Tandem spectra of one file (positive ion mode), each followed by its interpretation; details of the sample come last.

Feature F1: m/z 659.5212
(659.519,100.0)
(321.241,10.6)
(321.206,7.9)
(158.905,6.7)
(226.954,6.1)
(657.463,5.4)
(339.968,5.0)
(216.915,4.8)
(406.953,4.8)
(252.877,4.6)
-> Ion formula C39H72NaO6+; adduct and structure open. A better scan would help confirm this. RT 555 s.

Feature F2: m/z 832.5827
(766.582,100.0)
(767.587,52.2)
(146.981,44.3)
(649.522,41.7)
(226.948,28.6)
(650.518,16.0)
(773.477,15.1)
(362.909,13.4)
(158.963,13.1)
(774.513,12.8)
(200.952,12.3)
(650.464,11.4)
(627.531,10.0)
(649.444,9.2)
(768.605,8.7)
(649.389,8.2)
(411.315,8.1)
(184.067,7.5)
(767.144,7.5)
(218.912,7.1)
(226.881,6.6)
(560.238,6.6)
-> Best ion formula, uncertain: C48H83NO8P+. A better scan would help confirm this. RT 537 s.

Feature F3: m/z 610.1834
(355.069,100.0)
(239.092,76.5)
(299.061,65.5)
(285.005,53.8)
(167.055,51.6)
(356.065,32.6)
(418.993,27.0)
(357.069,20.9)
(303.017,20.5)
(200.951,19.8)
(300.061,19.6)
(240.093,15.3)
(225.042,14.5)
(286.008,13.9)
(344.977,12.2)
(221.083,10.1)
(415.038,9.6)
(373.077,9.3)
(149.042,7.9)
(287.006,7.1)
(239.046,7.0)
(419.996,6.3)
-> Reads as siloxane background ion. A better scan would help confirm this. (p = 0.93). RT 588 s.

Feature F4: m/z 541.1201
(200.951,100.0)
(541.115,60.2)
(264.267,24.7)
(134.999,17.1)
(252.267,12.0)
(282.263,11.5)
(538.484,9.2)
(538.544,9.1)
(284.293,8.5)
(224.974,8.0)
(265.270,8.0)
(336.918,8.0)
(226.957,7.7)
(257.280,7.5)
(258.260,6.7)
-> Reads as siloxane background ion. A better scan would help confirm this. (p = 0.93). RT 561 s.

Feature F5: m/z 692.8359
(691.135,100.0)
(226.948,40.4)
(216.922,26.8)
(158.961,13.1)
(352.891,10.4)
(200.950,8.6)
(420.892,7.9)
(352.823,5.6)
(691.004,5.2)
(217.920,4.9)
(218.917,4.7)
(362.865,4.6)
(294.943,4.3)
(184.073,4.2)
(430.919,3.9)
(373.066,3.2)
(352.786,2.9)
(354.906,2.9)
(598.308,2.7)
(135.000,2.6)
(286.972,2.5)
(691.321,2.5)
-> Reads as inorganic or metal-containing ion. A better scan would help confirm this. (p = 0.74). RT 546 s.

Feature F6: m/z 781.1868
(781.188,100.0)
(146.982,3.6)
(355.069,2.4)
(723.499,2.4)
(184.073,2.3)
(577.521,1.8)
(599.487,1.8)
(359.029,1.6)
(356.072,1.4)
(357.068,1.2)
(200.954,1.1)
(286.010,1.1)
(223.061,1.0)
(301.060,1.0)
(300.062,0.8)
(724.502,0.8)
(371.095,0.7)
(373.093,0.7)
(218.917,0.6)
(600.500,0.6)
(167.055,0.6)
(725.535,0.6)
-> Reads as siloxane background ion. A better scan would help confirm this. (p = 0.93). RT 537 s.

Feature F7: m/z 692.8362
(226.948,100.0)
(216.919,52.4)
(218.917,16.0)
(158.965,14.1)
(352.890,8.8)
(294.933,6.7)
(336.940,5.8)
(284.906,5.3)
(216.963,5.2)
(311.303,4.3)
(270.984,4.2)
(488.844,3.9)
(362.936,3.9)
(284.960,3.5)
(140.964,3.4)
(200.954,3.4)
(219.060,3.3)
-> Reads as inorganic or metal-containing ion. (p = 0.80). RT 583 s.

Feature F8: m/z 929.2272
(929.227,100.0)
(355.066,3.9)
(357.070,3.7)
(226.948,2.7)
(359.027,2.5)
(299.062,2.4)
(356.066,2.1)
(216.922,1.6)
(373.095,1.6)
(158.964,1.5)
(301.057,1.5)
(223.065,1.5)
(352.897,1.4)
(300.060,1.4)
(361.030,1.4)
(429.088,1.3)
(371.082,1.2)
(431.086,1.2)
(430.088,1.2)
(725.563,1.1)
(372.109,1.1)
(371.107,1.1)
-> Reads as siloxane background ion. A better scan would help confirm this. (p = 0.93). RT 585 s.

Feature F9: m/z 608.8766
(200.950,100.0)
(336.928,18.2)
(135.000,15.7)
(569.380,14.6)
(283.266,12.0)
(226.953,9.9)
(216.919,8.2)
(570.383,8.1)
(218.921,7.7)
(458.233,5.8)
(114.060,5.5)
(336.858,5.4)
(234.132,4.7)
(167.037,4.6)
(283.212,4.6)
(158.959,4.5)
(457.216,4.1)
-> Reads as inorganic or metal-containing ion. (p = 0.80). RT 564 s.

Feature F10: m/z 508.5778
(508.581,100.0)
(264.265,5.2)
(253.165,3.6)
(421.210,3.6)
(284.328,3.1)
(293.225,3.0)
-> Best ion formula, uncertain: C35H74N+. A better scan would help confirm this. RT 536 s.

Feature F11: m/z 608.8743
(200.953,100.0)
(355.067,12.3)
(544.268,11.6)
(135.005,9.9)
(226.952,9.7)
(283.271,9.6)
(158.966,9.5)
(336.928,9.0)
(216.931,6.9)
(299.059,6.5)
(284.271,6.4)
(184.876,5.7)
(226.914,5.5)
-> Reads as inorganic or metal-containing ion. (p = 0.80). RT 528 s.

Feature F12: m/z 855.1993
(855.202,100.0)
(357.066,2.2)
(355.067,2.1) "C15H15O10+"
(299.064,2.1) "C18H12NaO3+"
(223.060,2.0) "C11H11O5+"
(285.007,1.7)
(356.068,1.6)
(666.483,1.4)
(282.058,1.4)
(360.036,1.4)
(373.084,1.4)
(310.924,1.3)
(216.926,1.3)
(294.936,1.3) "CH4NaO16+"
(226.952,1.2)
(430.095,1.2)
(225.044,1.2)
(226.044,1.2)
(725.572,1.2)
(429.104,1.1)
(146.985,1.1)
(168.038,1.0)
-> Best ion formula, uncertain: C42H40NaO18+. A better scan would help confirm this. (p = 0.73). RT 559 s.

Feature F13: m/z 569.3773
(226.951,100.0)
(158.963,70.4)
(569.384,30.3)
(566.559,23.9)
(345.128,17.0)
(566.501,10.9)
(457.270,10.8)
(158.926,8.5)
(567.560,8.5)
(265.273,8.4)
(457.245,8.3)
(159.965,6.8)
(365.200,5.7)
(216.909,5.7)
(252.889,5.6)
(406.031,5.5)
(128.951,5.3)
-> Best ion formula, uncertain: C33H54NaO6+. This ion alone may not settle the call. Some main peaks are unassigned, so the spectrum may be mixed. RT 565 s.

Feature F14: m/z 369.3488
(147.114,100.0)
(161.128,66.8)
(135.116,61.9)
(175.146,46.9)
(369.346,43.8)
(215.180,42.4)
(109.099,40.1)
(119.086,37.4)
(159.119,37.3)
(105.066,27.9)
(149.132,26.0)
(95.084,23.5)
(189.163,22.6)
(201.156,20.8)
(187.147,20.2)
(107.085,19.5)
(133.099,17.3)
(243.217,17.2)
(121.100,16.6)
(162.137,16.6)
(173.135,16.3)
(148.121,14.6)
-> Ion formula C27H45+; adduct and structure open. Some main peaks are unassigned, so the spectrum may be mixed. RT 554 s.

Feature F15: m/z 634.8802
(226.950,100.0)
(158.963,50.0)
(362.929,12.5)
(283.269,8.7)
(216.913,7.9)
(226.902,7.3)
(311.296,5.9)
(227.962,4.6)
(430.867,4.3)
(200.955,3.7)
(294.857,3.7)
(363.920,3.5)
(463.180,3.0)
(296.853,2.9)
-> Reads as inorganic or metal-containing ion. (p = 0.80). RT 578 s.

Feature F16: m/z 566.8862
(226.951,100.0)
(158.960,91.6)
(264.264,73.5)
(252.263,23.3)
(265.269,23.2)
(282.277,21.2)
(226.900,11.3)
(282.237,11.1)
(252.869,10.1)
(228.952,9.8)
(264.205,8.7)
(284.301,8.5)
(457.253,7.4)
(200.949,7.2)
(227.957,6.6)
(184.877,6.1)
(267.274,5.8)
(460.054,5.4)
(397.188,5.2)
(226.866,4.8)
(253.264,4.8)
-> Likely salt cluster ion: C8O8F12Na5+. A better scan would help confirm this. (p = 0.69). RT 567 s.

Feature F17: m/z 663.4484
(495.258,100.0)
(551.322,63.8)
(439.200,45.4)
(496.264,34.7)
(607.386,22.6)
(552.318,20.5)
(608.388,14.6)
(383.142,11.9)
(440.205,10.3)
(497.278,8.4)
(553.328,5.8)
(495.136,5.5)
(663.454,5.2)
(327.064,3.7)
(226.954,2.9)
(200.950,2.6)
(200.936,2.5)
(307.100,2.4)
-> [M+H]+ of C42H63O4P, probably Tris(2,4-di-tert-butylphenyl)phosphate, CC(C)(C)c1ccc(OP(=O)(Oc2ccc(C(C)(C)C)cc2C(C)(C)C)Oc2ccc(C(C)(C)C)cc2C(C)(C)C)c(C(C)(C)C)c1. Some main peaks are unassigned, so the spectrum may be mixed. RT 592 s.

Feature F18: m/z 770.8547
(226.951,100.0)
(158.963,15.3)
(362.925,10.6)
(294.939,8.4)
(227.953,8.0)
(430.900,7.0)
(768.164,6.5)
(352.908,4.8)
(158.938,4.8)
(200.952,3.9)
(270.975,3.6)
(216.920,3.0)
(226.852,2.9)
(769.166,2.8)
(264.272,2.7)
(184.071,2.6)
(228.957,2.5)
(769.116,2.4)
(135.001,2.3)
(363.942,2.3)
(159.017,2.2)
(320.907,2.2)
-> Likely salt cluster ion: C11H7O18F6Na10+. (p = 0.90). RT 582 s.

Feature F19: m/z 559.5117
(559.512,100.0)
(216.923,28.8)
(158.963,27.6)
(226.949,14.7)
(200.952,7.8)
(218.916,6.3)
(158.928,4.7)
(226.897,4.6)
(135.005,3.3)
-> Reads as inorganic or metal-containing ion. (p = 0.80). RT 590 s.

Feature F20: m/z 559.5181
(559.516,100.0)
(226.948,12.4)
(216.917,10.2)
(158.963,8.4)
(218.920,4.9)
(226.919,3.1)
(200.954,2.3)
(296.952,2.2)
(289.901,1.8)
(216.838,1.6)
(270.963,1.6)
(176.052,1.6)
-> Reads as inorganic or metal-containing ion. (p = 0.80). RT 589 s.

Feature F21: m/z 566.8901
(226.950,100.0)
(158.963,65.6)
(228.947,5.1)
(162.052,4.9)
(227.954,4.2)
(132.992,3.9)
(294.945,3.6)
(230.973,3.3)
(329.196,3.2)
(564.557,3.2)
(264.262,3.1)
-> Reads as inorganic or metal-containing ion. (p = 0.80). RT 588 s.

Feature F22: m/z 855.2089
(855.207,100.0) "C42H40NaO18+ precursor"
(355.067,3.5)
(357.070,2.8)
(356.072,2.3)
(299.058,2.2)
(360.031,1.7)
(371.100,1.4) "C25H16NaO2+"
(301.063,1.3)
(223.062,1.1)
(287.005,1.1)
(359.019,0.9)
(373.093,0.9)
(361.025,0.8)
(285.007,0.8)
(300.062,0.8)
(225.046,0.8)
(373.073,0.8)
(167.057,0.7)
(358.066,0.7)
(447.124,0.7)
(431.074,0.7)
(356.030,0.7)
-> Best ion formula, uncertain: C42H40NaO18+. A better scan would help confirm this. (p = 0.73). RT 560 s.

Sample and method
Source given for the study: animalia
Instrument: maXis
Preparation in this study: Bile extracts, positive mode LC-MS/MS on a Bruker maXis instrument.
Material: bile
Method: positive mode LC-MS/MS, maXis
Title: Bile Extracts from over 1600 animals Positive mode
Keywords: Bile Acids, Animals, Bile Salts
